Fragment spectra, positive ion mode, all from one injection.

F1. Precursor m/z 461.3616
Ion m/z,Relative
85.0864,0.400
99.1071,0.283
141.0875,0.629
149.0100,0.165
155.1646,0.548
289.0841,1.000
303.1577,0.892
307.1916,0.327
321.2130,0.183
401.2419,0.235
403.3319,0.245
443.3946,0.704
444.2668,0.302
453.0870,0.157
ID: Best ion formula, uncertain: C29H49O4+. A better scan would help confirm this. Some main peaks are unassigned, so the spectrum may be mixed. RT 5233 s.

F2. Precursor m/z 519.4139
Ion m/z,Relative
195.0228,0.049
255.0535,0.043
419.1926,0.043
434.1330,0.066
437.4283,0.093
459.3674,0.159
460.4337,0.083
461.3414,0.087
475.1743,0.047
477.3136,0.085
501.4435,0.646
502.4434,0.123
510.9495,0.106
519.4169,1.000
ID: Best ion formula, uncertain: C31H55N2O4+. A better scan would help confirm this. RT 5281 s.

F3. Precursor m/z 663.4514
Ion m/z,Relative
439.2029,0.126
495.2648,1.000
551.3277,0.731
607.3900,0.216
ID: Main product ions: 607.3900 C38H56O4P+, 551.3277 C34H48O4P+, 495.2648 C30H40O4P+. Tentatively Tris(2,4-di-tert-butylphenyl)phosphate, CC(C)(C)c1ccc(OP(=O)(Oc2ccc(C(C)(C)C)cc2C(C)(C)C)Oc2ccc(C(C)(C)C)cc2C(C)(C)C)c(C(C)(C)C)c1 (C42H63O4P, [M+H]+). Likely class: Organic phosphoric acids and derivatives. Confidence 0.54. RT 5222 s.
Structure candidates for C42H63O4P [M+H]+, most likely first: Tris(2,4-di-tert-butylphenyl)phosphate, CC(C)(C)c1ccc(OP(=O)(Oc2ccc(C(C)(C)C)cc2C(C)(C)C)Oc2ccc(C(C)(C)C)cc2C(C)(C)C)c(C(C)(C)C)c1, p=54%; tris(3,5-ditert-butylphenyl) phosphate, CC(C)(C)c1cc(OP(=O)(Oc2cc(C(C)(C)C)cc(C(C)(C)C)c2)Oc2cc(C(C)(C)C)cc(C(C)(C)C)c2)cc(C(C)(C)C)c1, p=4%; something else, p=42%

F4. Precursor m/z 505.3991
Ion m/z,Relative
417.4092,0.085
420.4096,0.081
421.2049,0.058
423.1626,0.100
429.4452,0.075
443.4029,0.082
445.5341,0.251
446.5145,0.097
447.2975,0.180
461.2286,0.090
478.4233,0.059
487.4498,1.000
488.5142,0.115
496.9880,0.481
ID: Best ion formula, uncertain: C30H53N2O4+. A better scan would help confirm this. Some main peaks are unassigned, so the spectrum may be mixed. RT 5302 s.

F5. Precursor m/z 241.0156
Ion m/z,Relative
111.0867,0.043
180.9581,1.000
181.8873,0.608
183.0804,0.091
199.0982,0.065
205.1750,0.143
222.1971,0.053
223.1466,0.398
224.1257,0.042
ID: Likely inorganic or metal-containing ion. A better scan would help confirm this. Confidence 0.78. RT 5209 s.

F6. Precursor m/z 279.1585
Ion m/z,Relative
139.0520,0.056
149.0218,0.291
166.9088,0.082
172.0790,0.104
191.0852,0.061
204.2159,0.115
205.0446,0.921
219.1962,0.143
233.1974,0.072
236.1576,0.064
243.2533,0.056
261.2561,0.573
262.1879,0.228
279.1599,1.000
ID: The ion is C16H23O4+. A better scan would help confirm this. Some main peaks are unassigned, so the spectrum may be mixed. RT 5249 s.

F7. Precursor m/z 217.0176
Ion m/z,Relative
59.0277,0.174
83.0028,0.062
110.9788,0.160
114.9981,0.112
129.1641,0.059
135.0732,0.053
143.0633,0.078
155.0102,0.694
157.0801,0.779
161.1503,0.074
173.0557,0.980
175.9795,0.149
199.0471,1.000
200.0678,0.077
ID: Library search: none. Formula: undetermined. RT 5214 s.

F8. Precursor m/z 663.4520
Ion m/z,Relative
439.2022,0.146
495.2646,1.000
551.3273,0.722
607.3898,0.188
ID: Main product ions: 607.3898 C38H56O4P+, 551.3273 C34H48O4P+, 495.2646 C30H40O4P+, 439.2022 C26H32O4P+. Tentatively Tris(2,4-di-tert-butylphenyl)phosphate, CC(C)(C)c1ccc(OP(=O)(Oc2ccc(C(C)(C)C)cc2C(C)(C)C)Oc2ccc(C(C)(C)C)cc2C(C)(C)C)c(C(C)(C)C)c1 (C42H63O4P, [M+H]+). Likely class: Organic phosphoric acids and derivatives. Confidence 0.54. RT 5283 s.
Structure candidates for C42H63O4P [M+H]+, most likely first: Tris(2,4-di-tert-butylphenyl)phosphate, CC(C)(C)c1ccc(OP(=O)(Oc2ccc(C(C)(C)C)cc2C(C)(C)C)Oc2ccc(C(C)(C)C)cc2C(C)(C)C)c(C(C)(C)C)c1, p=54%; tris(3,5-ditert-butylphenyl) phosphate, CC(C)(C)c1cc(OP(=O)(Oc2cc(C(C)(C)C)cc(C(C)(C)C)c2)Oc2cc(C(C)(C)C)cc(C(C)(C)C)c2)cc(C(C)(C)C)c1, p=4%; something else, p=42%

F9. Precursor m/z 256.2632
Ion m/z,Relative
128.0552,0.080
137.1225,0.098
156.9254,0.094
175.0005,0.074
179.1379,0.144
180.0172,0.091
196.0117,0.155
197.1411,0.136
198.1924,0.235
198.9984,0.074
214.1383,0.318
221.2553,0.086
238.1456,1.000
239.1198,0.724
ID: Best ion formula, uncertain: C16H34NO+. A better scan would help confirm this. RT 5303 s.

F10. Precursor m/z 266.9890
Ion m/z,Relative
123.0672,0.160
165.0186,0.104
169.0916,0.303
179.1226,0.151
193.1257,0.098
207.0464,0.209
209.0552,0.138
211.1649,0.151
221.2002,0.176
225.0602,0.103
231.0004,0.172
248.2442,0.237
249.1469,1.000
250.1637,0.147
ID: Likely inorganic or metal-containing ion. A better scan would help confirm this. Confidence 0.78. RT 5239 s.

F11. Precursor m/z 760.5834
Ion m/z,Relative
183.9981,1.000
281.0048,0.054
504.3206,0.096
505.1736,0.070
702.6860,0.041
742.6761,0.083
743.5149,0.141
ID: The ion is C42H83NO8P+. A better scan would help confirm this. Some main peaks are unassigned, so the spectrum may be mixed. RT 5200 s.

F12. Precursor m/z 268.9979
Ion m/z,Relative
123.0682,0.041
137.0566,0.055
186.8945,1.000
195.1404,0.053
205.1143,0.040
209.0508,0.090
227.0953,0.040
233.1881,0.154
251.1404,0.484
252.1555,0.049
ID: Probably not a sample metabolite as such: salt cluster ion, C6H9O6Na4+. A better scan would help confirm this. Confidence 0.95. RT 5289 s.

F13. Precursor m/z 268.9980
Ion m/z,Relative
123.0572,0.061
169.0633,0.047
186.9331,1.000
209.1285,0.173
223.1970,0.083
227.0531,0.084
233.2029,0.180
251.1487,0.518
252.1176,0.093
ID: Probably not a sample metabolite as such: salt cluster ion, C6H9O6Na4+. A better scan would help confirm this. Confidence 0.95. RT 5211 s.

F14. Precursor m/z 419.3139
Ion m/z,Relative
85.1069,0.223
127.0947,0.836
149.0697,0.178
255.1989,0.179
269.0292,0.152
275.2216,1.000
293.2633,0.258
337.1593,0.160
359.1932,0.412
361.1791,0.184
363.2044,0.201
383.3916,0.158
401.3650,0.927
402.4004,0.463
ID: Best ion formula, uncertain: C26H43O4+. A better scan would help confirm this. RT 5253 s.

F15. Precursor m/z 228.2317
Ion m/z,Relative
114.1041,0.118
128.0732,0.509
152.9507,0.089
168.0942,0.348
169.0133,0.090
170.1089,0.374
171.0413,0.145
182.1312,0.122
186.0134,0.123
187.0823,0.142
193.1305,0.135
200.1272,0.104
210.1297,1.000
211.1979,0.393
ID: Best ion formula, uncertain: C14H30NO+. A better scan would help confirm this. Some main peaks are unassigned, so the spectrum may be mixed. RT 5277 s.

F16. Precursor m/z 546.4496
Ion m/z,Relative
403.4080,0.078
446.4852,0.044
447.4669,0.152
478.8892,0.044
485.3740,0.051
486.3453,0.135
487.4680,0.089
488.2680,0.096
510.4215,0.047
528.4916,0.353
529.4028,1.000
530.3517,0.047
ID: Best ion formula, uncertain: C34H60NO4+. A better scan would help confirm this. Some main peaks are unassigned, so the spectrum may be mixed. RT 5255 s.

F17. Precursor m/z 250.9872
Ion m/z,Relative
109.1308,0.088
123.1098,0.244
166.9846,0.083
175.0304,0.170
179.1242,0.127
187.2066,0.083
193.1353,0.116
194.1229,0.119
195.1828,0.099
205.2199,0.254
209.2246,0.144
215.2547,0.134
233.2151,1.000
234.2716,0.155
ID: Likely inorganic or metal-containing ion. A better scan would help confirm this. Confidence 0.78. RT 5216 s.

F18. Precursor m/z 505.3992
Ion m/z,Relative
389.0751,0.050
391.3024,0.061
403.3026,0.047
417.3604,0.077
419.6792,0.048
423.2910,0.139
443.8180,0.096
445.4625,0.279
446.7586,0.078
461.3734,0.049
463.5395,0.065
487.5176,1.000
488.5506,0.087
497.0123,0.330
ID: Best ion formula, uncertain: C30H53N2O4+. A better scan would help confirm this. Some main peaks are unassigned, so the spectrum may be mixed. RT 5241 s.

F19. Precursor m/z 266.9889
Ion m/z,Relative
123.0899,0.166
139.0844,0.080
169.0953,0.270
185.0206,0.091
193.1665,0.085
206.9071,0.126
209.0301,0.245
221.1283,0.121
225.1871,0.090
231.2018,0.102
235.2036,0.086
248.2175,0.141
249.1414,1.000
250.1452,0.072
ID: Likely inorganic or metal-containing ion. A better scan would help confirm this. Confidence 0.78. RT 5300 s.

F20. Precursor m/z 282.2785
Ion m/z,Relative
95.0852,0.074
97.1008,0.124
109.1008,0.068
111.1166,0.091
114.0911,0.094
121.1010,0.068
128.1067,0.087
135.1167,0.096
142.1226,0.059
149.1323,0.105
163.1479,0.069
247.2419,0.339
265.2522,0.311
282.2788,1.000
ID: Main product ions: 265.2522 C18H33O+, 247.2419 C18H31+, 149.1323 C11H17+, 97.1008 C7H13+. Tentatively the lipid FA 18:1 amide (C18H35NO, [M+H]+). Confidence 0.61. RT 5211 s.

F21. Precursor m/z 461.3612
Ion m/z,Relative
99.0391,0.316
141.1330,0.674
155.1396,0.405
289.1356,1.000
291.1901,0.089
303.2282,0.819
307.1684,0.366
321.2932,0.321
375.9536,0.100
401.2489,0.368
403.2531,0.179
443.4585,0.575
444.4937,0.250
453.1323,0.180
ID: Best ion formula, uncertain: C29H49O4+. A better scan would help confirm this. Some main peaks are unassigned, so the spectrum may be mixed. RT 5294 s.

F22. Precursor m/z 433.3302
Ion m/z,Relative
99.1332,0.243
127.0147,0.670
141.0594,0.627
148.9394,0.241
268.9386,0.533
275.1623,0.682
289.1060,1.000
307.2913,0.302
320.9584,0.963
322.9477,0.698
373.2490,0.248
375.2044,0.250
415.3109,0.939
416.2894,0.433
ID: Best ion formula, uncertain: C27H45O4+. Some main peaks are unassigned, so the spectrum may be mixed. RT 5252 s.

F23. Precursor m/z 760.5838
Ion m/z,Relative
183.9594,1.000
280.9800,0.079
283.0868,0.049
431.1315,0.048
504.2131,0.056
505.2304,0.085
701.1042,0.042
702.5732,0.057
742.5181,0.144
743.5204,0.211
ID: Best ion formula, uncertain: C42H83NO8P+. A better scan would help confirm this. Some main peaks are unassigned, so the spectrum may be mixed. RT 5260 s.

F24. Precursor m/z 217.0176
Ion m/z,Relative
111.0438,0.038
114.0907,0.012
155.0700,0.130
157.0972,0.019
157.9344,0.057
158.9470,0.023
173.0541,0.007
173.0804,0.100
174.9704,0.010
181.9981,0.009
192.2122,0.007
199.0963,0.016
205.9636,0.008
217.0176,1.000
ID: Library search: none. Formula: undetermined. Fragments with one fitting formula: 111.0438 C6H7O2+. RT 5274 s.

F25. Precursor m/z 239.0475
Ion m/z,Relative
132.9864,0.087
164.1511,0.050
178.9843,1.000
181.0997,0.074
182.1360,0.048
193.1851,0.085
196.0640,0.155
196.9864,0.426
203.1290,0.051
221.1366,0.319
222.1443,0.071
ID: Likely inorganic or metal-containing ion. Confidence 0.80. RT 5227 s.

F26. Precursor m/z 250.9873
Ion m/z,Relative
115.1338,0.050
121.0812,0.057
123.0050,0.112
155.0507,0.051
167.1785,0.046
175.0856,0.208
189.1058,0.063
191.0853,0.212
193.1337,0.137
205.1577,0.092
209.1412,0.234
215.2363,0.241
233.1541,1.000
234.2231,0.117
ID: Likely inorganic or metal-containing ion. A better scan would help confirm this. Confidence 0.78. RT 5278 s.

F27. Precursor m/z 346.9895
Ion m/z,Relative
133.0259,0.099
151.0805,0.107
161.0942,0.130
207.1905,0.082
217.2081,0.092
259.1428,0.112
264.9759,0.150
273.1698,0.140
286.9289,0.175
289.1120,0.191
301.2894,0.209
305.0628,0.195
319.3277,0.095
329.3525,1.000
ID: Best ion formula, uncertain: C6H14NaO11P2+. RT 5208 s.

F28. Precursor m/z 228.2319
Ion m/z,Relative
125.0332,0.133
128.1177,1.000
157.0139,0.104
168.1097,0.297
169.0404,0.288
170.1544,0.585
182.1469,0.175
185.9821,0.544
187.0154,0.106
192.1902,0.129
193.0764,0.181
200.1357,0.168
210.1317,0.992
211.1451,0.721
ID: Best ion formula, uncertain: C14H30NO+. A better scan would help confirm this. RT 5217 s.

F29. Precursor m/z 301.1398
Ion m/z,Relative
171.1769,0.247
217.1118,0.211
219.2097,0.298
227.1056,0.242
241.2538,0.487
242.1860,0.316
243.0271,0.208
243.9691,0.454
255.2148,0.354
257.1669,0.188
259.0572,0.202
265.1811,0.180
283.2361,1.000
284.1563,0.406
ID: Best ion formula, uncertain: C16H22NaO4+. This ion alone may not settle the call. RT 5272 s.

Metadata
Organism: Homo sapiens
Acquired on: LTQ Orbitrap Velos
Preparation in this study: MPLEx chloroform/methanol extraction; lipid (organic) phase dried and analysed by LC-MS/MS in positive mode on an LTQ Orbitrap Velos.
Sample metadata: material: Calu-3 2B4 cells; time: 7 hours; treatment: MERS-CoV delta16 mutant infection; method: lipidomics, positive mode
Data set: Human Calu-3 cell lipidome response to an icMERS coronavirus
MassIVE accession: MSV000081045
